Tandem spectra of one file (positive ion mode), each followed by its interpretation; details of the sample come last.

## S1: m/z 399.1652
237.1122 30 "C13H17O4+ (loss of C6H10O5)" / 205.0859 28 "C12H13O3+ (loss of C7H14O6)" / 167.0704 28 "C9H11O3+" / 165.0548 80 "C9H9O3+" / 153.0548 22 "C8H9O3+" / 135.0806 61 "C9H11O+" / 135.0443 61 "C8H7O2+" / 131.0858 33 "C10H11+" / 107.0860 52 "C8H11+" / 107.0496 100 "C7H7O+" / 105.0704 20 "C8H9+" / 95.0498 30 "C6H7O+" / 91.0549 35 "C7H7+" / 79.0550 64 "C6H7+"
Call: Best ion formula, uncertain: C19H27O9+. Collision energy 27.5.

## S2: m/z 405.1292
405.1278 14 "C19H21N2O8+ precursor" / 373.1028 100 "C18H17N2O7+ (loss of CH4O)" / 345.1080 86 "C17H17N2O6+ (loss of C2H4O2)" / 327.0974 53 "C17H15N2O5+ (loss of C2H6O3)" / 309.0865 30 / 299.1024 38 "C16H15N2O4+ (loss of C3H6O4)" / 281.0914 17 / 267.0768 20 "C15H11N2O3+ (loss of C4H10O5)" / 253.0966 19 / 245.1283 27 "C14H17N2O2+ (loss of C5H4O6)" / 239.0817 33 "C14H11N2O2+ (loss of C5H10O6)" / 225.0655 17 "C13H9N2O2+ (loss of C6H12O6)" / 211.0868 11 "C13H11N2O+ (loss of C6H10O7)" / 137.0596 20 "C8H9O2+"
Call: Ion C19H21N2O8+, likely [M+H]+ of C19H20N2O8; structure open. Collision energy 27.5.

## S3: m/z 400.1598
238.1073 55 "C12H16NO4+ (loss of C6H10O5)" / 220.0968 50 "C12H14NO3+ (loss of C6H12O6)" / 176.0707 9 "C10H10NO2+" / 168.0656 43 "C8H10NO3+" / 150.0551 50 "C8H8NO2+" / 148.0757 9 "C9H10NO+" / 122.0603 19 "C7H8NO+" / 114.0553 17 "C5H8NO2+" / 107.0495 100 "C7H7O+" / 97.0289 20 "C5H5O2+" / 85.0289 14 "C4H5O2+" / 81.0343 13 "C5H5O+" / 72.0452 19 "C3H6NO+" / 69.0343 10 "C4H5O+"
Call: Ion C18H26NO9+, likely [M+H]+ of C18H25NO9; structure open. Class: Organooxygen compounds. Collision energy 27.5.
Possible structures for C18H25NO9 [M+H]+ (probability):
  C=CC1C(OC2OC(CO)C(O)C(O)C2O)OC=C2C(=O)N3CCOC3CC21 (in silico): 0.19
  C=CC1C(OC2OC(CO)C(O)C(O)C2O)OC=C2C(=O)NC(C(C)=O)CC21 (in silico): 0.05
  other: 0.76

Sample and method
Source given for the study: Lonicera japonica
Acquired on: Q Exactive
Study: Reference metabolome of Lonicera japonica, several tissues, redundant spectra removed
